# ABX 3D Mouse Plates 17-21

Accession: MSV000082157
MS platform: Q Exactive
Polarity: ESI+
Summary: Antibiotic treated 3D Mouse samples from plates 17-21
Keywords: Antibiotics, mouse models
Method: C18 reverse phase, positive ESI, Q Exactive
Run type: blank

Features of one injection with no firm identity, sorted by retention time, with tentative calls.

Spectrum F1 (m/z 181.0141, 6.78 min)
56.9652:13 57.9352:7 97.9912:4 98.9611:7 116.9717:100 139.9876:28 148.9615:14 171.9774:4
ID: Likely inorganic or metal-containing ion. Confidence 0.80.

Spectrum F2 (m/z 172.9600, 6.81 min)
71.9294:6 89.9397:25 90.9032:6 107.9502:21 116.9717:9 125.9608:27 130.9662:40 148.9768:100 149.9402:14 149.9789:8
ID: Likely inorganic or metal-containing ion. Confidence 0.80.

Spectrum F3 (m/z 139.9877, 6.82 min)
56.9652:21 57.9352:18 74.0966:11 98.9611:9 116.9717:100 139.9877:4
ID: Likely inorganic or metal-containing ion. Confidence 0.80.

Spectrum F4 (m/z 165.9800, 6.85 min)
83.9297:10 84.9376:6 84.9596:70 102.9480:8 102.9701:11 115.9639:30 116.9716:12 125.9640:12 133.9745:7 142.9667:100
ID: Likely inorganic or metal-containing ion. Confidence 0.80.

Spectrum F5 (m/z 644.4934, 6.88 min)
87.0441:7[C4H7O2+] 89.0596:100[C4H9O2+] 92.1111:6 99.9245:6 133.0857:55[C6H13O3+] 177.1115:10[C8H17O4+] 204.7568:7 212.0996:7 336.1688:7 344.7585:8
ID: Tentatively CCCCCCCCCCCCOCCOCCOCCOCCOCCOCCOCCOCCOCCOCCO or a related isomer (C32H66O11, [M+NH4]+). A better scan would help confirm this. Confidence 0.59.
Possible structures for C32H66O11 [M+NH4]+ (probability): CCCCCCCCCCCCOCCOCCOCCOCCOCCOCCOCCOCCOCCOCCO 0.59; not listed 0.41

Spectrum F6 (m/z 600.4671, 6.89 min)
51.0446:4 55.0511:5 89.0596:100[C4H9O2+] 97.9960:4 133.0858:60[C6H13O3+] 177.1125:11[C8H17O4+] 233.8765:5 574.1160:6
ID: [M+NH4]+ of C30H62O10; probably Polidocanol, CCCCCCCCCCCCOCCOCCOCCOCCOCCOCCOCCOCCOCCO or a near isomer. Confidence 0.87.
Possible structures for C30H62O10 [M+NH4]+ (probability): Polidocanol, CCCCCCCCCCCCOCCOCCOCCOCCOCCOCCOCCOCCOCCO 0.87; not listed 0.13

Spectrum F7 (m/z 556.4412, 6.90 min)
89.0596:100[C4H9O2+] 133.0856:63[C6H13O3+] 156.1297:4 177.1120:20[C8H17O4+] 206.0168:4 355.0741:4 371.2275:10[C16H35O9+] 414.0409:4 443.2466:5 487.1136:5
ID: [M+NH4]+ of C28H58O9; probably Octaethylene glycol monododecyl ether, CCCCCCCCCCCCOCCOCCOCCOCCOCCOCCOCCOCCO or a near isomer. Likely class: Organooxygen compounds. Confidence 0.73.
Possible structures for C28H58O9 [M+NH4]+ (probability): Octaethylene glycol monododecyl ether, CCCCCCCCCCCCOCCOCCOCCOCCOCCOCCOCCOCCO 0.73; not listed 0.27

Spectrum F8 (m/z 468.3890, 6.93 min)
89.0258:6 89.0596:100 106.1163:5 133.0858:55 142.1768:7 177.1114:9 211.1674:7 283.1756:35[C12H27O7+] 436.0784:7
ID: Ion C24H54NO7+, likely [M+NH4]+ of C24H50O7; structure open. Confidence 0.88.
Possible structures for C24H50O7 [M+NH4]+ (probability): Hexaethylene glycol monododecyl ether, CCCCCCCCCCCCOCCOCCOCCOCCOCCOCCO 0.15; CCCCCCCCCCC(C)OCCOCCOCCOCCOCCOCCO (in silico) 0.05; CCCCCCCC(CCCC)OCCOCCOCCOCCOCCOCCO 0.04; not listed 0.76

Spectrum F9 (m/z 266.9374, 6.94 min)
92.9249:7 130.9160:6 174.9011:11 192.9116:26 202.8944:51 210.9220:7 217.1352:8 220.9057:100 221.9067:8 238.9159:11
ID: Likely inorganic or metal-containing ion. Confidence 0.80.

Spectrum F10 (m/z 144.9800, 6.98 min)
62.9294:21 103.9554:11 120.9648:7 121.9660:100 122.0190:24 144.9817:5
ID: Likely inorganic or metal-containing ion. Confidence 0.80.

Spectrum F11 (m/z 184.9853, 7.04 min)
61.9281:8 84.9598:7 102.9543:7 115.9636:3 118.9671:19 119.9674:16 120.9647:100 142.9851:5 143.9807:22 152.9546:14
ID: Likely inorganic or metal-containing ion. Confidence 0.80.

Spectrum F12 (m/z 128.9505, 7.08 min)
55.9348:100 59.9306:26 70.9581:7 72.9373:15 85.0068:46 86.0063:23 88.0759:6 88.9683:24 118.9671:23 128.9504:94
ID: Likely inorganic or metal-containing ion. Confidence 0.80.

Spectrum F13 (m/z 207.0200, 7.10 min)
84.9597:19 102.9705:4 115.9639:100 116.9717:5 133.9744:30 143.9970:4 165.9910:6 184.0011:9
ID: Likely inorganic or metal-containing ion. Confidence 0.80.

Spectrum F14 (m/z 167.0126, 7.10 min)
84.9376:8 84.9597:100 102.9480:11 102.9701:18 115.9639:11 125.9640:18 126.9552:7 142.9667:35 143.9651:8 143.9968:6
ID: Likely inorganic or metal-containing ion. Confidence 0.80.

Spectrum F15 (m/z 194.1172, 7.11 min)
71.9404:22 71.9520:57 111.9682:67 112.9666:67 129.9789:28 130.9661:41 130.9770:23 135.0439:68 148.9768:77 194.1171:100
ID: The ion is C11H16NO2+. Much of the strong signal is not assigned to this ion.

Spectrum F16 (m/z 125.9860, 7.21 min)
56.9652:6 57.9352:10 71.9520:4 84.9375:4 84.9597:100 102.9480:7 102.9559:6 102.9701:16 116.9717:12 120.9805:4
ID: Likely inorganic or metal-containing ion. Confidence 0.80.

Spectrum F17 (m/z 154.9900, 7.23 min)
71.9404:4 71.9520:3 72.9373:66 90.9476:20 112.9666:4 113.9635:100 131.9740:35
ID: Likely inorganic or metal-containing ion. Confidence 0.80.

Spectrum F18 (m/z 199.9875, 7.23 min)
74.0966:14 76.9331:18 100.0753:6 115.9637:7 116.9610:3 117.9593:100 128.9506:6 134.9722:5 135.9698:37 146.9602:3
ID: Likely inorganic or metal-containing ion. Confidence 0.80.

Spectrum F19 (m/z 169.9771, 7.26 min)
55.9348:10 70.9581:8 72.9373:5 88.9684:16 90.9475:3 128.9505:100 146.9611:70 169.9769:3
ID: Likely inorganic or metal-containing ion. Confidence 0.80.

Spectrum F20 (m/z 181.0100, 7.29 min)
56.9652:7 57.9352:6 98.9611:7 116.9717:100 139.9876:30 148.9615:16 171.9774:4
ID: Likely inorganic or metal-containing ion. Confidence 0.80.

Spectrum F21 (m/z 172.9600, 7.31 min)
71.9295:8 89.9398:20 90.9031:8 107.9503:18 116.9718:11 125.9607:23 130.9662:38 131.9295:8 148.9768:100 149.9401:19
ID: Likely inorganic or metal-containing ion. Confidence 0.80.

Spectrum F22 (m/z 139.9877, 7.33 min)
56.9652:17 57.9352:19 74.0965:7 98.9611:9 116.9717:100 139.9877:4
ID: Likely inorganic or metal-containing ion. Confidence 0.80.

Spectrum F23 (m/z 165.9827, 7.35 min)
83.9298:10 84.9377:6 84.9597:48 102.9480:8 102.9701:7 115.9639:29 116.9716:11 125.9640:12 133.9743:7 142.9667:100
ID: Likely inorganic or metal-containing ion. Confidence 0.80.

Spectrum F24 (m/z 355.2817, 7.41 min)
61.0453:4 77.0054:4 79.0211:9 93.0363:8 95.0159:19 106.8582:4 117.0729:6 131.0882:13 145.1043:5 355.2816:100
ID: The ion is C19H40NaO4+. Another ion of the same compound would help confirm this.

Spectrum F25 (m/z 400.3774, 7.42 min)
62.8899:5 69.0698:6[C5H9+] 184.0726:9 311.2933:100[C20H39O2+] 400.3784:29[C24H50NO3+ precursor]
ID: Tentative composition C24H50NO3+. Confidence 0.62.
Possible structures for C24H50NO3 [M]+ (probability): 2-hydroxyethyl-dimethyl-(2-octadecanoyloxyethyl)azanium, CCCCCCCCCCCCCCCCCC(=O)OCC[N+](C)(C)CCO 0.26; not listed 0.74

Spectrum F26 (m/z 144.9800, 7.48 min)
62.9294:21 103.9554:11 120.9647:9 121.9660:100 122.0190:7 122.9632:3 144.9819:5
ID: Likely inorganic or metal-containing ion. Confidence 0.80.

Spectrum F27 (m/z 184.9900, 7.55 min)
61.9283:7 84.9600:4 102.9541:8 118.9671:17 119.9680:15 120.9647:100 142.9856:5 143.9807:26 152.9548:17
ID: Likely inorganic or metal-containing ion. Confidence 0.80.

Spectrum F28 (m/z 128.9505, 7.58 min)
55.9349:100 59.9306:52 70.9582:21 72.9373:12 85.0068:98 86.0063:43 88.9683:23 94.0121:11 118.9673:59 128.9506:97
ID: Likely inorganic or metal-containing ion. Confidence 0.80.

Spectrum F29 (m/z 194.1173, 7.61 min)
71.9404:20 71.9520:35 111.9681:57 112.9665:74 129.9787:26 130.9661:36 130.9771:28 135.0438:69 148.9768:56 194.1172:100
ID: The ion is C11H16NO2+. Much of the strong signal is not assigned to this ion.

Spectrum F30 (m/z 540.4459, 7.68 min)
54.9306:7 89.0595:100 98.9110:8 124.9434:6 133.0857:83 177.1119:13 327.2009:17[C14H31O8+] 395.0015:8 406.7241:8
ID: Tentatively CCCCCCCCCCCCCCOCCOCCOCCOCCOCCOCCOCCO or a related isomer (C28H58O8, [M+NH4]+). Likely class: Organooxygen compounds. Confidence 0.59.
Possible structures for C28H58O8 [M+NH4]+ (probability): CCCCCCCCCCCCCCOCCOCCOCCOCCOCCOCCOCCO 0.59; not listed 0.41

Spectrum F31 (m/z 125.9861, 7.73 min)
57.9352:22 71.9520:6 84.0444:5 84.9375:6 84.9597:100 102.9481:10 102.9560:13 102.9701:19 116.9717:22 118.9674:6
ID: Likely inorganic or metal-containing ion. Confidence 0.80.

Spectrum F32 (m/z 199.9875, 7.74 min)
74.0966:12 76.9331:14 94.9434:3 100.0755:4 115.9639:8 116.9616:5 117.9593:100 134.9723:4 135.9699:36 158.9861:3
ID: Likely inorganic or metal-containing ion. Confidence 0.80.

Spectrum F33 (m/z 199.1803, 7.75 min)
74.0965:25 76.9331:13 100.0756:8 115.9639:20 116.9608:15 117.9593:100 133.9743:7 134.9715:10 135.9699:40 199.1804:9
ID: Ion C11H23N2O+, likely [M+H]+ of C11H22N2O; structure open. Much of the strong signal is not assigned to this ion.

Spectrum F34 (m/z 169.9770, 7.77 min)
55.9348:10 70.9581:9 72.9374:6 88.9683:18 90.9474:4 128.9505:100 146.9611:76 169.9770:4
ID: Likely inorganic or metal-containing ion. Confidence 0.80.
